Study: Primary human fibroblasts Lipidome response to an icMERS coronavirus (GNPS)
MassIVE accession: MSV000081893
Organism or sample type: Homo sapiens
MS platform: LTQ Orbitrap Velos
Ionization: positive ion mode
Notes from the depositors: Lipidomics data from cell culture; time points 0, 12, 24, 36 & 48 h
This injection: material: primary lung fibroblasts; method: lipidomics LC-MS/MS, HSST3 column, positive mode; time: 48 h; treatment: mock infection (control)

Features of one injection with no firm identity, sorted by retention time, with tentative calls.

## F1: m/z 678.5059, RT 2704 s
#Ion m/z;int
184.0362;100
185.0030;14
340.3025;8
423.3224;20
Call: Probably PC 28:0, C36H72NO8P, as [M+H]+. (p = 0.88).
Peak assignments: 184.0362 C4H11NO5P+; 423.3224 C22H48O5P+

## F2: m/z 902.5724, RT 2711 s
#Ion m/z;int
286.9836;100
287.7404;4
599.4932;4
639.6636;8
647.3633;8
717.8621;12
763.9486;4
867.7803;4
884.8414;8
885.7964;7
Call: A weak lead: PI 38:5, C47H81O13P, [M+NH4]+. (p = 0.58)

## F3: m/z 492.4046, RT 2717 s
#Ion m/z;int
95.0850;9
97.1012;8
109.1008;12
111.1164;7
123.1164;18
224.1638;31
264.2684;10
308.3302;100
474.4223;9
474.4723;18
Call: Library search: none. Formula candidates: C30H54NO4+ (score 0.66, explains 77%). The first would be C30H53NO4 as [M+H]+. If C30H54NO4+: main product ions: 308.3302 C21H42N+, 264.2684 C18H34N+, 224.1638 C13H22NO2+, 123.1164 C9H15+, 111.1164 C8H15+, 109.1008 C8H13+, 97.1012 C7H13+, 95.0850 C7H11+.

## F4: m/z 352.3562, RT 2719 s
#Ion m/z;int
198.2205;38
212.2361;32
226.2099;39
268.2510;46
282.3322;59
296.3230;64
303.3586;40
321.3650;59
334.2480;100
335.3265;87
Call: Tentative composition C23H46NO+.

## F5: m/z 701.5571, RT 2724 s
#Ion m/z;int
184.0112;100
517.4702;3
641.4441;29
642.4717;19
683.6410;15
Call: Tentative composition C39H78N2O6P+. A better scan would help confirm this.

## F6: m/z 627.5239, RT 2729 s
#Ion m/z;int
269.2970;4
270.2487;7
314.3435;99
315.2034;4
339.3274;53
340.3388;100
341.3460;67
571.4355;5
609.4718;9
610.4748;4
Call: Tentative composition C41H69O4+. What was isolated is the M+2 isotope of that ion.

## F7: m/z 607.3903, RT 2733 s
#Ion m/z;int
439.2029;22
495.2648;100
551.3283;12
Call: Ion C38H56O4P+, likely [M+H]+ of C38H55O4P; structure open. Class: Organic phosphoric acids and derivatives. (p = 0.88).
Peak assignments: 439.2029 C26H32O4P+; 495.2648 C30H40O4P+; 551.3283 C34H48O4P+ loss of C4H8
Candidates for C38H55O4P [M+H]+, with the chance of each: CC(C)(C)c1ccc(OP(=O)(Oc2ccc(C(C)(C)C)cc2C(C)(C)C)Oc2ccc(C(C)(C)C)cc2C(C)(C)C)cc1 (in silico) (0.16); (2-tert-butylphenyl) bis(2,4-ditert-butylphenyl) phosphate, CC(C)(C)c1ccc(OP(=O)(Oc2ccccc2C(C)(C)C)Oc2ccc(C(C)(C)C)cc2C(C)(C)C)c(C(C)(C)C)c1 (0.04); other (0.80)

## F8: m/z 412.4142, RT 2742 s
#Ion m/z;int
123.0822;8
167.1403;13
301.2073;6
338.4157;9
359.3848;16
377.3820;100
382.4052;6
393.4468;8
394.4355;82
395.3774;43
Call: Tentative composition C26H54NO2+.

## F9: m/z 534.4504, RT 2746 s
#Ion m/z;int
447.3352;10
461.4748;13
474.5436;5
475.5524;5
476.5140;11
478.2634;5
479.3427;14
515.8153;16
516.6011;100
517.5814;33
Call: Tentative composition C33H60NO4+. A better scan would help confirm this. Some main peaks are unassigned, so the spectrum may be mixed.

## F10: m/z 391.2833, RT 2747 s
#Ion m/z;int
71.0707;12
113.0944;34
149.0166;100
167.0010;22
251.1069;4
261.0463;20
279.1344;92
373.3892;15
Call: Tentative composition C24H39O4+. Some main peaks are unassigned, so the spectrum may be mixed.

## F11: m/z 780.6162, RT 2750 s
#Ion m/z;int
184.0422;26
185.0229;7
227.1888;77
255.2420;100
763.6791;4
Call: The ion is C42H86NO11+. A better scan would help confirm this.

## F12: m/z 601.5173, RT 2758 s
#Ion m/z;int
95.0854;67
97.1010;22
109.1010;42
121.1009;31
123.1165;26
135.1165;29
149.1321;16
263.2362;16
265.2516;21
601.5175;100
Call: Ion C39H69O4+, likely [M+H-H2O]+ of C39H70O5; structure open. (p = 0.84).
Peak assignments: 95.0854 C7H11+; 97.1010 C7H13+; 109.1010 C8H13+; 121.1009 C9H13+; 123.1165 C9H15+; 135.1165 C10H15+; 149.1321 C11H17+; 263.2362 C18H31O+; 265.2516 C18H33O+; 601.5175 precursor

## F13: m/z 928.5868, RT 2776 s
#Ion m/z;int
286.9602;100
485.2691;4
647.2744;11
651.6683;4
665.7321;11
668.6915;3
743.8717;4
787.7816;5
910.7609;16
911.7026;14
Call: Tentative composition C49H87NO13P+. (p = 0.58).
Peak assignments: 485.2691 C32H37O4+

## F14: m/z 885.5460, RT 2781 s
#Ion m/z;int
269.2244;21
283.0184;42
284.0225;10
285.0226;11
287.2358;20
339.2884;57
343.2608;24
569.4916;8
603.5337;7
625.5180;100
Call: Ion C47H82O13P+, likely [M+H]+ of C47H81O13P; structure open. Class: Glycerophospholipids. A better scan would help confirm this. (p = 0.89).
Peak assignments: 269.2244 C20H29+; 287.2358 C20H31O+; 339.2884 C21H39O3+; 343.2608 C23H35O2+; 569.4916 C38H65O3+; 603.5337 C39H71O4+

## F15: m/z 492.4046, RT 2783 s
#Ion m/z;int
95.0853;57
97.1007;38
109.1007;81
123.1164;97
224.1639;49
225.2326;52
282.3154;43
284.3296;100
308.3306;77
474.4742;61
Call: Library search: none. Formula candidates: C30H54NO4+ (score 0.52, explains 81%). The first would be C30H53NO4 as [M+H]+. If C30H54NO4+: assigned ions: 308.3306 C21H42N+, 284.3296 C19H42N+, 282.3154 C19H40N+, 224.1639 C13H22NO2+, 123.1164 C9H15+, 109.1007 C8H13+, 97.1007 C7H13+, 95.0853 C7H11+.

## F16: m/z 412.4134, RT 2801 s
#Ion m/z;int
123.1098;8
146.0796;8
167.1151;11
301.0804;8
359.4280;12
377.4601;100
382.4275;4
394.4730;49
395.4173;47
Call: Tentative composition C26H54NO2+. Some main peaks are unassigned, so the spectrum may be mixed.

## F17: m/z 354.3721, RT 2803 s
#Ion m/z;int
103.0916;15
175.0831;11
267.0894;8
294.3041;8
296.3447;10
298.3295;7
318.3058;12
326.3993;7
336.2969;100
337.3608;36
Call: Tentative composition C23H48NO+. A better scan would help confirm this.

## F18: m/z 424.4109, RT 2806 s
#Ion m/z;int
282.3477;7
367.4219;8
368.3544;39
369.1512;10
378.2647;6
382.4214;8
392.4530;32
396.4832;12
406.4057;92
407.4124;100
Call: Tentative composition C27H54NO2+. A better scan would help confirm this. (p = 0.59).
Peak assignments: 406.4057 C27H52NO+ loss of H2O

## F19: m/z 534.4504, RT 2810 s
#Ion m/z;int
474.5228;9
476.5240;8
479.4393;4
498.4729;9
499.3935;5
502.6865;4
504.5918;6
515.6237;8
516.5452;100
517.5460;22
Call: Tentative composition C33H60NO4+. A better scan would help confirm this. Some main peaks are unassigned, so the spectrum may be mixed.

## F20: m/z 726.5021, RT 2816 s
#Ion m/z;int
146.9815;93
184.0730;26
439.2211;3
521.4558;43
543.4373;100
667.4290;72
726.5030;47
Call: Ion C38H74NNaO8P+, likely [M+Na]+ of C38H74NO8P; structure open. Class: Glycerophospholipids. (p = 0.87).
Peak assignments: 146.9815 C2H5NaO4P+; 667.4290 C35H65NaO8P+ loss of C3H9N; 726.5030 precursor

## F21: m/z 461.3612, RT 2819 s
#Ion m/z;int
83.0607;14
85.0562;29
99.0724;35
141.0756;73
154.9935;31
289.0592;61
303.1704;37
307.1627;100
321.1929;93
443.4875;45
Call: The ion is C29H49O4+. A better scan would help confirm this. Some main peaks are unassigned, so the spectrum may be mixed.

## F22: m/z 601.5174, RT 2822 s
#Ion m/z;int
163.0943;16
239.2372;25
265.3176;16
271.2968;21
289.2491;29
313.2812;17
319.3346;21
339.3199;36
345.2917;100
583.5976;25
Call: The ion is C39H69O4+. A better scan would help confirm this. Some main peaks are unassigned, so the spectrum may be mixed.

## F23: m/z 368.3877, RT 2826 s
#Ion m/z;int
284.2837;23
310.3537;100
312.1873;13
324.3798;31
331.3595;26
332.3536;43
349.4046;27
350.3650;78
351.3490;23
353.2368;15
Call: Tentative composition C24H50NO+. A better scan would help confirm this.

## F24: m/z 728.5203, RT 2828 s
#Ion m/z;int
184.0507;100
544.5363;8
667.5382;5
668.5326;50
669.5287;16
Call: Ion C40H75NO8P+, likely [M+H]+ of C40H74NO8P; structure open. Class: Glycerophospholipids. A better scan would help confirm this. (p = 0.84).
Peak assignments: 184.0507 C12H8O2+•

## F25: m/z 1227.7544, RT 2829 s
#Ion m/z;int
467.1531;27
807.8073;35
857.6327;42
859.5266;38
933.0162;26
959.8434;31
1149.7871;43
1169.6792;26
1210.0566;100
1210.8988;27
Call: Tentative composition C60H111N2O23+. Another ion of the same compound would help confirm this.

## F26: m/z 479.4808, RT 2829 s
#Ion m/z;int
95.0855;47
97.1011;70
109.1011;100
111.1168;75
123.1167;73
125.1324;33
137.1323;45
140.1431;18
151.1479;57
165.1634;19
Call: A weak lead: FA 32:1, C32H62O2, [M+H]+. A better scan would help confirm this. (p = 0.54).
Peak assignments: 95.0855 C7H11+; 97.1011 C7H13+; 109.1011 C8H13+; 111.1168 C8H15+; 123.1167 C9H15+; 125.1324 C9H17+; 137.1323 C10H17+; 151.1479 C11H19+; 165.1634 C12H21+

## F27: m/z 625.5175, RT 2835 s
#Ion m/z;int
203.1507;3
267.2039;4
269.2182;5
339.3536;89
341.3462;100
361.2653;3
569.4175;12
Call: The ion is C41H69O4+. A better scan would help confirm this. Some main peaks are unassigned, so the spectrum may be mixed.

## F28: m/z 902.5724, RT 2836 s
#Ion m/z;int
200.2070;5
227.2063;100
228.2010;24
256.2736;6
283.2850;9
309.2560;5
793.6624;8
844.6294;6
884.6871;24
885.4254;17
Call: Tentative composition C47H85NO13P+. Some main peaks are unassigned, so the spectrum may be mixed.

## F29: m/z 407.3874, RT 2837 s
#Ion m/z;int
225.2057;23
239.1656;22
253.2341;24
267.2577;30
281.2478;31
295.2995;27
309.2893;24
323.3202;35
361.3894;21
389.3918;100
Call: The ion is C27H51O2+. A better scan would help confirm this. Some main peaks are unassigned, so the spectrum may be mixed.

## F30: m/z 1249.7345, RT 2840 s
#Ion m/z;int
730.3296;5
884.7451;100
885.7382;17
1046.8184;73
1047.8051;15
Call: [M+Na]+ of C60H110N2O23; a weak lead is CCCCCCCCCCCCCC=CC(O)C(COC1OC(CO)C(OC2OC(CO)C(OC3OC(CO)C(O)C(O)C3NC(C)=O)C(OC3OC(CO)C(O)C(O)C3O)C2O)C(O)C1O)NC(=O)CCCCCCCCCCCCCCC or something close to it. Class: Sphingolipids. A better scan would help confirm this. (p = 0.52).
Peak assignments: 730.3296 C27H56NO21+

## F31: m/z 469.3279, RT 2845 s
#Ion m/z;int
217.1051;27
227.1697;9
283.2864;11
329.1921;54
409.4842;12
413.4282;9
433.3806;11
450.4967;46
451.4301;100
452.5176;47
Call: Tentative composition C28H46NaO4+. Another ion of the same compound would help confirm this.

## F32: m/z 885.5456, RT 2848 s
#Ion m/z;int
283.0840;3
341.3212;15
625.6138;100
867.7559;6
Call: The ion is C47H82O13P+. A better scan would help confirm this.

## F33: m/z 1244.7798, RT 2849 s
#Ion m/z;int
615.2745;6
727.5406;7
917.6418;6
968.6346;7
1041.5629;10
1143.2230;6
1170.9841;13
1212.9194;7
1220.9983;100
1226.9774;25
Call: Tentative composition C60H114N3O23+. Another ion of the same compound would help confirm this. Some main peaks are unassigned, so the spectrum may be mixed.

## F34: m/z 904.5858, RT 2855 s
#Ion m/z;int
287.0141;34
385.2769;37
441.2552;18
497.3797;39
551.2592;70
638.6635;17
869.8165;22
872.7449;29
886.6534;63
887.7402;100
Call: Tentative composition C47H87NO13P+.
